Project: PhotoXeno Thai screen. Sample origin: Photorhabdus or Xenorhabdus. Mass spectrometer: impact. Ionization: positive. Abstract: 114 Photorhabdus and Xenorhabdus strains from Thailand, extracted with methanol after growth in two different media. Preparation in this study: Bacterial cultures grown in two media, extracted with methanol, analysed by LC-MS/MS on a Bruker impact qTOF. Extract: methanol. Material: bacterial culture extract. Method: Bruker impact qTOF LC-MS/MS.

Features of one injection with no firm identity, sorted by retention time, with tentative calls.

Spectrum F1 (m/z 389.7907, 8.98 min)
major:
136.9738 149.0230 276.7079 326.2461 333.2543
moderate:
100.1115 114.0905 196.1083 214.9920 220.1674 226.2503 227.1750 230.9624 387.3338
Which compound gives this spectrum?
Small ions: 100.1115 C6H14N+.

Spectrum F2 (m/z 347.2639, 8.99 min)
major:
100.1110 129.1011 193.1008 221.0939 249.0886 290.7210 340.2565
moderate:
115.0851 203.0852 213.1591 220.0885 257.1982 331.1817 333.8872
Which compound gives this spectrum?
Small ions: 115.0851 C5H11N2O+, 100.1110 C6H14N+.

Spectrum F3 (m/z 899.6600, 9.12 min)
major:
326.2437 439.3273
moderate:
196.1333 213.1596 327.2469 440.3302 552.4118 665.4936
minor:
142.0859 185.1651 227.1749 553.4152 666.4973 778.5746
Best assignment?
Tentatively CNC(C(=O)NC(C(=O)N(C)C(C(=O)N(C)C(C(=O)N(C)C(C(=O)N(C)C(C(=O)N(C)C(C(=O)NCCc1ccccc1)C(C)C)C(C)C)C(C)C)C(C)C)C(C)C)C(C)C)C(C)C or a related isomer (C49H86N8O7, [M+H]+).
Ranked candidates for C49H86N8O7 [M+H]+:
CNC(C(=O)NC(C(=O)N(C)C(C(=O)N(C)C(C(=O)N(C)C(C(=O)N(C)C(C(=O)N(C)C(C(=O)NCCc1ccccc1)C(C)C)C(C)C)C(C)C)C(C)C)C(C)C)C(C)C)C(C)C, p=0.64
none of these, p=0.36
Peaks:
m/z 142.0859 C7H12NO2+
m/z 196.1333 C11H18NO2+
m/z 213.1596 C11H21N2O2+

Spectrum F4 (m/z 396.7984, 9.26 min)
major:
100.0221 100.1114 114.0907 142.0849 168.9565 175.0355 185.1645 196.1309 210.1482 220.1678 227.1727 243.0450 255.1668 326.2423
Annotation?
Small ions: 100.1114 C6H14N+.

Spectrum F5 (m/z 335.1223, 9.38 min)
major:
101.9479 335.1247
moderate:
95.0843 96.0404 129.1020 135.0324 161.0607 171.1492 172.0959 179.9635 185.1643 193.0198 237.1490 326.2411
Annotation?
Mass differences fit H3PO4 to 237.1490.

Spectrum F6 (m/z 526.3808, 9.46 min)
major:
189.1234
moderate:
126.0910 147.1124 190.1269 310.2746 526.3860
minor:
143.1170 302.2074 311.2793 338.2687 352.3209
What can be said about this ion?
Best ion formula, uncertain: C28H52N3O6+.
Peaks:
m/z 126.0910 C7H12NO+
m/z 147.1124 C6H15N2O2+
m/z 189.1234 C8H17N2O3+
m/z 310.2746 C19H36NO2+
m/z 338.2687 C20H36NO3+ (C8H16N2O3 lost)
m/z 526.3860 precursor

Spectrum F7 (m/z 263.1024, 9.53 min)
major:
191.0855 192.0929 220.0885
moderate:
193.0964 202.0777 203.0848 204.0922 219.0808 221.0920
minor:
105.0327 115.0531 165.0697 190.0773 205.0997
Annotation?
Tentative formulas, best first: C18H15O2+ 0.20; C16H16NaO2+ 0.09.

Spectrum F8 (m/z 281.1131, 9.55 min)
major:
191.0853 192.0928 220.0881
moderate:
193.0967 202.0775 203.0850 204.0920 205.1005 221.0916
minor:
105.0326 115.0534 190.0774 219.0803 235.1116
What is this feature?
Tentative formulas, best first: C10H21N2O5S+ 0.28; C16H18NaO3+ 0.09.

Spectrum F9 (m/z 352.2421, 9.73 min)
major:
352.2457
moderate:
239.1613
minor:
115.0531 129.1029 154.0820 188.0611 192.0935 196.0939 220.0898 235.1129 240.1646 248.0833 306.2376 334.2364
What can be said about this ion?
Ion C18H35NNaO4+, likely [M+Na]+ of C18H35NO4; structure open. Another ion of the same compound would help confirm this.
Peaks:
m/z 154.0820 C6H13NNaO2+ (C12H22O2 lost)
m/z 196.0939 C8H15NNaO3+ (C10H20O lost)
m/z 306.2376 C17H33NNaO2+ (CH2O2 lost)
m/z 334.2364 C18H33NNaO3+ (H2O lost)
m/z 352.2457 precursor

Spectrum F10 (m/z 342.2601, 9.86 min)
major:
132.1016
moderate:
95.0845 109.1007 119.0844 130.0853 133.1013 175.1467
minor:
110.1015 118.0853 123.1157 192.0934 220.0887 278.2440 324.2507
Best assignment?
Best ion formula, uncertain: C19H36NO4+.
Peaks:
m/z 95.0845 C7H11+
m/z 109.1007 C8H13+
m/z 118.0853 C5H12NO2+
m/z 119.0844 C9H11+
m/z 123.1157 C9H15+
m/z 130.0853 C6H12NO2+
m/z 132.1016 C6H14NO2+
m/z 133.1013 C10H13+
m/z 175.1467 C13H19+ (C6H17NO4 lost)
m/z 278.2440 C18H32NO+ (CH2O2 + H2O lost)
m/z 324.2507 C19H34NO3+ (H2O lost)

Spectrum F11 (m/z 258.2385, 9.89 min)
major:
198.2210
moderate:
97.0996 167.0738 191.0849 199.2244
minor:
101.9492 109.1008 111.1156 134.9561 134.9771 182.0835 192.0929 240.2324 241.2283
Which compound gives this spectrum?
Best ion formula, uncertain: C15H32NO2+. Another ion of the same compound would help confirm this.
Peaks:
m/z 97.0996 C7H13+ (C8H19NO2 lost)
m/z 109.1008 C8H13+ (C7H19NO2 lost)
m/z 111.1156 C8H15+ (C7H17NO2 lost)
m/z 198.2210 C13H28N+ (C2H4O2 lost)
m/z 240.2324 C15H30NO+ (H2O lost)

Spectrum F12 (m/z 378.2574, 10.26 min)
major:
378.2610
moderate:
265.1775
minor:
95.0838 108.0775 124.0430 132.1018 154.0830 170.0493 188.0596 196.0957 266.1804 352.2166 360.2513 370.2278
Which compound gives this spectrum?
Best ion formula, uncertain: C20H37NNaO4+. Another ion of the same compound would help confirm this.
Peaks:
m/z 108.0775 C5H11NNa+
m/z 132.1018 C6H14NO2+
m/z 154.0830 C6H13NNaO2+
m/z 196.0957 C10H14NO3+ (C10H23NaO lost)
m/z 378.2610 precursor

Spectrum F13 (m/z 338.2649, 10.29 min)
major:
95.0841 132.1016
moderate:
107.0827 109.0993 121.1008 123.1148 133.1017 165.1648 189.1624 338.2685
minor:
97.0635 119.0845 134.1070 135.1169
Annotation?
Ion C20H36NO3+, likely [M+H]+ of C20H35NO3; structure open.
Peaks:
m/z 95.0841 C7H11+
m/z 97.0635 C6H9O+
m/z 109.0993 C8H13+
m/z 119.0845 C9H11+
m/z 121.1008 C9H13+
m/z 123.1148 C9H15+
m/z 132.1016 C6H14NO2+
m/z 133.1017 C10H13+
m/z 135.1169 C10H15+
m/z 189.1624 C14H21+ (C6H15NO3 lost)
m/z 338.2685 precursor

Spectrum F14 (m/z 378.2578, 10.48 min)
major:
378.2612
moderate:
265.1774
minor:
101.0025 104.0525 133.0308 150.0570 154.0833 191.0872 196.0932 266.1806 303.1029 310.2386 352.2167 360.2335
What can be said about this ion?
Ion C20H37NNaO4+, likely [M+Na]+ of C20H37NO4; structure open. Another ion of the same compound would help confirm this.
Peaks:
m/z 154.0833 C6H13NNaO2+
m/z 196.0932 C8H15NNaO3+ (C12H22O lost)
m/z 310.2386 C18H32NO3+ (C2H5NaO lost)
m/z 378.2612 precursor

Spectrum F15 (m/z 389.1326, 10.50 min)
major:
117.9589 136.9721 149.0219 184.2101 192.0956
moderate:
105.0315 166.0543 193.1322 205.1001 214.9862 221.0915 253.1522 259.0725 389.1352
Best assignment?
The ion is C22H22NaO5+. Another ion of the same compound would help confirm this. Much of the strong signal is not assigned to this ion.

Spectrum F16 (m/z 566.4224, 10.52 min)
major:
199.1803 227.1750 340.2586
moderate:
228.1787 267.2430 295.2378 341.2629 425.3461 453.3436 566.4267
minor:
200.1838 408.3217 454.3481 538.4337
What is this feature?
Tentatively Viscumamide, CCC(C)C1NC(=O)C(CC(C)C)NC(=O)C(C(C)CC)NC(=O)C(CC(C)C)NC(=O)C(CC(C)C)NC1=O or a related isomer (C30H55N5O5, [M+H]+).
Ranked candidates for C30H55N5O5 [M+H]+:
CC(C)CC1NC(=O)C(CC(C)C)NC(=O)C(CC(C)C)NC(=O)C(CC(C)C)NC(=O)C(CC(C)C)NC1=O, p=0.19
Viscumamide, CCC(C)C1NC(=O)C(CC(C)C)NC(=O)C(C(C)CC)NC(=O)C(CC(C)C)NC(=O)C(CC(C)C)NC1=O, p=0.13
Clavatustide C, CCC(C)C1NC(=O)C(CC(C)C)NC(=O)C(CC(C)C)NC(=O)C(CC(C)C)NC(=O)C(C(C)CC)NC1=O, p=0.07
Cyclo-(L-Ile-Leu-Leu-Leu-Leu), CCC(C)C1NC(=O)C(CC(C)C)NC(=O)C(CC(C)C)NC(=O)C(CC(C)C)NC(=O)C(CC(C)C)NC1=O, p=0.07
none of these, p=0.54
Peaks:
m/z 199.1803 C11H23N2O+
m/z 227.1750 C12H23N2O2+
m/z 267.2430 C16H31N2O+
m/z 340.2586 C18H34N3O3+
m/z 538.4337 C29H56N5O4+ (CO lost)
m/z 566.4267 precursor

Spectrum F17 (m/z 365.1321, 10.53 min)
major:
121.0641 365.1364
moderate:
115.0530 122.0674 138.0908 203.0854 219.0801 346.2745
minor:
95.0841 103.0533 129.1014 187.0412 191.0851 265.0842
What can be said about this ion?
Tentative formulas, best first: C17H21N2O7+ 0.30.

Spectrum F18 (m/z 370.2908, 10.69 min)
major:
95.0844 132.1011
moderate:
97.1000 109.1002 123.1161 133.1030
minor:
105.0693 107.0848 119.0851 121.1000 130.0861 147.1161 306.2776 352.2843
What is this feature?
Best ion formula, uncertain: C21H40NO4+.
Peaks:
m/z 95.0844 C7H11+
m/z 97.1000 C7H13+
m/z 107.0848 C8H11+
m/z 109.1002 C8H13+
m/z 121.1000 C9H13+
m/z 123.1161 C9H15+
m/z 130.0861 C6H12NO2+
m/z 132.1011 C6H14NO2+
m/z 147.1161 C11H15+

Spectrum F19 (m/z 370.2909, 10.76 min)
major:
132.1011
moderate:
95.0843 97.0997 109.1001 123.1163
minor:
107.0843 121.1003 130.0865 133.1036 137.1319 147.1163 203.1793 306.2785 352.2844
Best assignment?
Best ion formula, uncertain: C21H40NO4+.
Peaks:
m/z 95.0843 C7H11+
m/z 97.0997 C7H13+
m/z 109.1001 C8H13+
m/z 121.1003 C9H13+
m/z 123.1163 C9H15+
m/z 132.1011 C6H14NO2+

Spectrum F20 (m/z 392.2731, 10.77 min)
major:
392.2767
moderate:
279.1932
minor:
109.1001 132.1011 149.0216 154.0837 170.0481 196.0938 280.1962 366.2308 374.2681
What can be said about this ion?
Best ion formula, uncertain: C21H39NNaO4+. Another ion of the same compound would help confirm this.
Peaks:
m/z 374.2681 C21H37NNaO3+ (H2O lost)
m/z 392.2767 precursor

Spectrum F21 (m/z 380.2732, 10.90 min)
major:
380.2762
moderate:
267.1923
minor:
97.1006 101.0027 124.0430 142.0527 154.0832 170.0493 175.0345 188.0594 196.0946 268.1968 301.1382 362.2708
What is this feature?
Tentatively 3-hydroxytetradecanoyl leucine, CCCCCCCCCCCC(O)CC(=O)NC(CC(C)C)C(=O)O or a related isomer (C20H39NO4, [M+Na]+).
Ranked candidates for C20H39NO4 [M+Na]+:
3-hydroxytetradecanoyl leucine, CCCCCCCCCCCC(O)CC(=O)NC(CC(C)C)C(=O)O, p=0.31
none of these, p=0.69
Peaks:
m/z 97.1006 C7H13+
m/z 154.0832 C6H13NNaO2+
m/z 380.2762 precursor

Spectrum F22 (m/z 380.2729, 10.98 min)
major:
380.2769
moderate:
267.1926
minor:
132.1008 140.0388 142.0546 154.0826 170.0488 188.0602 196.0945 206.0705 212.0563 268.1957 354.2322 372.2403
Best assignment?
Tentatively 3-hydroxytetradecanoyl leucine, CCCCCCCCCCCC(O)CC(=O)NC(CC(C)C)C(=O)O or a related isomer (C20H39NO4, [M+Na]+).
Ranked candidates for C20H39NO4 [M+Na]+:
3-hydroxytetradecanoyl leucine, CCCCCCCCCCCC(O)CC(=O)NC(CC(C)C)C(=O)O, p=0.32
none of these, p=0.68
Peaks:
m/z 154.0826 C6H13NNaO2+
m/z 380.2769 precursor

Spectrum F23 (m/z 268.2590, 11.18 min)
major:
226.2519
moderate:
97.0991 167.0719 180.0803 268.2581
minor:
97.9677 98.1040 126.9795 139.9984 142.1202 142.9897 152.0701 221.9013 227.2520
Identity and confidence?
The ion is C17H34NO+. A better scan would help confirm this.
Ranked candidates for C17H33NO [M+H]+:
CCCCC=CCCCCCCCCCNC(C)=O (in silico), p=0.13
none of these, p=0.87
Peaks:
m/z 97.0991 C7H13+ (C10H21NO lost)
m/z 142.1202 C8H16NO+ (C9H18 lost)
m/z 226.2519 C15H32N+ (C2H2O lost)

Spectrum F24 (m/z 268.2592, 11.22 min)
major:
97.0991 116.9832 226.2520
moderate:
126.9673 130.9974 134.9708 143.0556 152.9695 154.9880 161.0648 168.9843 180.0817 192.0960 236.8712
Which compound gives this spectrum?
The ion is C17H34NO+. A better scan would help confirm this. Much of the strong signal is not assigned to this ion.

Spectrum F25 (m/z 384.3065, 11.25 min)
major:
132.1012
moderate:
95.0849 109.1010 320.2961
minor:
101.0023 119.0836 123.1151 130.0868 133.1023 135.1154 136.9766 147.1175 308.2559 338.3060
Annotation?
Best ion formula, uncertain: C22H42NO4+.
Peaks:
m/z 95.0849 C7H11+
m/z 109.1010 C8H13+
m/z 119.0836 C9H11+
m/z 123.1151 C9H15+
m/z 130.0868 C6H12NO2+
m/z 132.1012 C6H14NO2+
m/z 135.1154 C10H15+
m/z 147.1175 C11H15+
m/z 308.2559 C19H34NO2+ (C3H8O2 lost)
m/z 320.2961 C21H38NO+ (CH2O2 + H2O lost)
m/z 338.3060 C21H40NO2+ (CH2O2 lost)

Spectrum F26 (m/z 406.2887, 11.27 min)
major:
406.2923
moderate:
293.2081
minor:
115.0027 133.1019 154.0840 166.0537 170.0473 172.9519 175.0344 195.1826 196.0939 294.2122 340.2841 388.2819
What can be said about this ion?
Ion C22H41NNaO4+, likely [M+Na]+ of C22H41NO4; structure open. Another ion of the same compound would help confirm this.
Peaks:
m/z 115.0027 C4H3O4+
m/z 133.1019 C10H13+
m/z 388.2819 C22H39NNaO3+ (H2O lost)
m/z 406.2923 precursor

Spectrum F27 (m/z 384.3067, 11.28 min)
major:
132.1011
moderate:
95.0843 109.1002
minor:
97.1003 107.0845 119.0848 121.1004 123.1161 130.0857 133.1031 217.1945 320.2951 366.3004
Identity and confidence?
Best ion formula, uncertain: C22H42NO4+.
Peaks:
m/z 95.0843 C7H11+
m/z 109.1002 C8H13+
m/z 130.0857 C6H12NO2+
m/z 132.1011 C6H14NO2+

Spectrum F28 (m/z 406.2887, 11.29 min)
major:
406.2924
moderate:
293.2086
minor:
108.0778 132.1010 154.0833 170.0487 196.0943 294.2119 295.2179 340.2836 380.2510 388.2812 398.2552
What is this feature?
Ion C22H41NNaO4+, likely [M+Na]+ of C22H41NO4; structure open. Another ion of the same compound would help confirm this.
Peaks:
m/z 108.0778 C5H11NNa+
m/z 132.1010 C6H14NO2+
m/z 154.0833 C6H13NNaO2+
m/z 388.2812 C22H39NNaO3+ (H2O lost)
m/z 406.2924 precursor

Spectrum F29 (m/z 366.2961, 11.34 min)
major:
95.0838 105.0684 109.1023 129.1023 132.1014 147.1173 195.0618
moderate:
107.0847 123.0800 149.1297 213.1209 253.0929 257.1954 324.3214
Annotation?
Best ion formula, uncertain: C22H40NO3+. Much of the strong signal is not assigned to this ion.
